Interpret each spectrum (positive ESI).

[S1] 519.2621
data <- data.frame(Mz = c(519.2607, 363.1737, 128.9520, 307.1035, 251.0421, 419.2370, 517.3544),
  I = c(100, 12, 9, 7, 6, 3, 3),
  ion = c("precursor", "C27H23O+", NA, "C16H16N2NaO3+", "C12H8N2NaO3+", "C31H31O+", NA))
Best ion formula, uncertain: C32H36N2NaO3+. Another ion of the same compound would help confirm this. (p = 0.74). It comes off at 7.8 min.

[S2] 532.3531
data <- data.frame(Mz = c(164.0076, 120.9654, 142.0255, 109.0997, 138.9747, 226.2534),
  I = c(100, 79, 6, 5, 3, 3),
  ion = c("C2H8NNaO4P+", NA, NA, "C8H13+", NA, NA))
[M+Na]+ of C29H52NO4P; a weak lead is CC(C)CCCC(C)C1CCC2C3CC=C4CC(OP(=O)(O)OCCN)CCC4(C)C3CCC12C or something close to it. Likely class: Steroids and steroid derivatives. (p = 0.65). It comes off at 7.9 min.
Ranked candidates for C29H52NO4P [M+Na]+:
CC(C)CCCC(C)C1CCC2C3CC=C4CC(OP(=O)(O)OCCN)CCC4(C)C3CCC12C 0.25
other 0.75

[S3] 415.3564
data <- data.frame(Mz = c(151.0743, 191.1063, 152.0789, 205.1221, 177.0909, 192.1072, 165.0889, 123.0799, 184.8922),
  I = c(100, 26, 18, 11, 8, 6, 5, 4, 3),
  ion = c("C9H11O2+", "C12H15O2+", NA, "C13H17O2+", "C11H13O2+", NA, NA, "C8H11O+", NA))
Likely formula C28H46O2 ([M+H]+, ion C28H47O2+). Likely class: Prenol lipids. (p = 0.70). It comes off at 8.5 min.
Ranked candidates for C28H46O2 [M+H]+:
CC(C)=CCCC(C)CCCC(C)CCCC1(C)CCc2cc(O)c(C)c(C)c2O1 0.28
CC(C)=CCCC(C)CCCC(C)CCCC1(C)CCc2c(C)c(O)cc(C)c2O1 0.13
other 0.59

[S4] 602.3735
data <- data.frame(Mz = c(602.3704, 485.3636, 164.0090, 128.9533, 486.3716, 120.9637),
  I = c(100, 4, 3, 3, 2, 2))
Best ion formula, uncertain: C27H56NO13+. This scan alone may not settle the call. It comes off at 8.1 min.

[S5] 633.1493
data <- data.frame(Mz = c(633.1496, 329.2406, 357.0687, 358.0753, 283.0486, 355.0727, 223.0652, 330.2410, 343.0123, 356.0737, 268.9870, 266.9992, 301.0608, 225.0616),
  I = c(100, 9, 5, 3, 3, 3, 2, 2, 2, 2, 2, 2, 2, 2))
Reads as siloxane background ion. This scan alone may not settle the call. (p = 0.93). It comes off at 8.8 min.

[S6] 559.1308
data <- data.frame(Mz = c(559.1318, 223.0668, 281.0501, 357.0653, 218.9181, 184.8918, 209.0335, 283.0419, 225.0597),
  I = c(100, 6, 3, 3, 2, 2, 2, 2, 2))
Reads as siloxane background ion. This scan alone may not settle the call. (p = 0.93). It comes off at 8.2 min.

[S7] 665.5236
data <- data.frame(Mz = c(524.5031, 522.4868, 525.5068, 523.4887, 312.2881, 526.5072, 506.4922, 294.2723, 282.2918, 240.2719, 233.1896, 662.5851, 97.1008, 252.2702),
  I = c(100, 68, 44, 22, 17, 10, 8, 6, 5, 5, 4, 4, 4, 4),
  ion = c("C33H66NO3+", "C33H64NO3+", NA, NA, "C19H38NO2+", NA, "C33H64NO2+", NA, NA, NA, NA, NA, NA, NA))
A weak lead: PE-Cer 33:0;O3, C35H73N2O7P, [M+H]+. (p = 0.57). It comes off at 8.9 min.

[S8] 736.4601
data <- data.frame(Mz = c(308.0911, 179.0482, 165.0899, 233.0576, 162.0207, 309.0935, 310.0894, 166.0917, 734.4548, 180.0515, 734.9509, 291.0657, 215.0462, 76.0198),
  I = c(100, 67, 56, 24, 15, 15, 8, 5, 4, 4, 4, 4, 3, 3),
  ion = c(NA, NA, "C10H13O2+", NA, "C5H8NO3S+", NA, NA, NA, NA, NA, NA, NA, NA, NA))
Likely formula C39H65N3O8S ([M+H]+, ion C39H66N3O8S+). This scan alone may not settle the call. (p = 0.70). It comes off at 8.0 min.

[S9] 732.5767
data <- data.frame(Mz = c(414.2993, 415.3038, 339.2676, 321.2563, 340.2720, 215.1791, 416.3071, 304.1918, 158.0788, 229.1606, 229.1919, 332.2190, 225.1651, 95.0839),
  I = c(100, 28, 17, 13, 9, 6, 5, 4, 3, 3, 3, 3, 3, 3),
  ion = c("C26H40NO3+", NA, "C24H35O+", "C24H33+", NA, "C16H23+", NA, NA, NA, NA, NA, NA, NA, NA))
Likely formula C44H77NO7 ([M+H]+, ion C44H78NO7+). (p = 0.86). It comes off at 9.0 min.
Ranked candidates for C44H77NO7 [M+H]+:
CCCCCCC(O)CCCCCCCCCCC(=O)OC1CCC2(C)C(CCC3C2CC(O)C2(C)C(C(C)CCC(=O)NCC(=O)O)CCC32)C1 (in silico) 0.16
other 0.84

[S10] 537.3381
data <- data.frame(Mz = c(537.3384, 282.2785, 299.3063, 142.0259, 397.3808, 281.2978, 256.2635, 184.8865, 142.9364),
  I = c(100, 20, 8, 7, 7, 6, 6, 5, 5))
Best ion formula, uncertain: C28H50NaO8+. Another ion of the same compound would help confirm this. It comes off at 9.2 min.

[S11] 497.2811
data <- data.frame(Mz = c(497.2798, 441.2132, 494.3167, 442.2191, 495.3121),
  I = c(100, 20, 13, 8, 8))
Best ion formula, uncertain: C28H43NaO4P+. Another ion of the same compound would help confirm this. It comes off at 7.8 min.

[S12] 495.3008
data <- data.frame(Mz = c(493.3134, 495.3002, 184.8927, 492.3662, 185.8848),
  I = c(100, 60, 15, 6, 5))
Best ion formula, uncertain: C33H39N2O2+. Much of the strong signal is not assigned to this ion. It comes off at 9.0 min.

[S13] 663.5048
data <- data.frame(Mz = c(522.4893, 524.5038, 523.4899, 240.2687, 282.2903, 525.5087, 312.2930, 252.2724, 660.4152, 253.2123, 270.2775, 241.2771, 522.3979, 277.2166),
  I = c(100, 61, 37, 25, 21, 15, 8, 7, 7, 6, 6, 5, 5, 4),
  ion = c(NA, "C33H66NO3+", NA, "C16H34N+", NA, NA, NA, NA, NA, NA, "C17H36NO+", NA, NA, NA))
Likely the lipid PE-Cer 33:1;O3 (C35H71N2O7P, [M+H]+). (p = 0.73). It comes off at 9.0 min.

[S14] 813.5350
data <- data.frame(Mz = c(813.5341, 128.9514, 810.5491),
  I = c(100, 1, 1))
Best ion formula, uncertain: C42H78NaO13+. Another ion of the same compound would help confirm this. It comes off at 7.7 min.

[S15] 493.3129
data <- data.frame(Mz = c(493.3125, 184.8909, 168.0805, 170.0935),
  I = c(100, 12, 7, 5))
Ion formula C26H46NaO7+; adduct and structure open. Another ion of the same compound would help confirm this. It comes off at 9.2 min.

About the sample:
Organism: Homo sapiens
MS platform: maXis
Study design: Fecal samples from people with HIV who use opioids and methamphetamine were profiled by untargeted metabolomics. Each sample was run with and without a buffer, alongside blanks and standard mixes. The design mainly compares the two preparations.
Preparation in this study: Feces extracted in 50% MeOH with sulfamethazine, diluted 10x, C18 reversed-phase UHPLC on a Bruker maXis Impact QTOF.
Treatment: no buffer
Method: C18 RP-UHPLC, Bruker maXis Impact
Material: feces
Clinical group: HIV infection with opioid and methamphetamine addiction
Extract: 50% methanol
Title: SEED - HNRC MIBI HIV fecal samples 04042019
Tags: CMI, SEED, HIV, fecal, Human
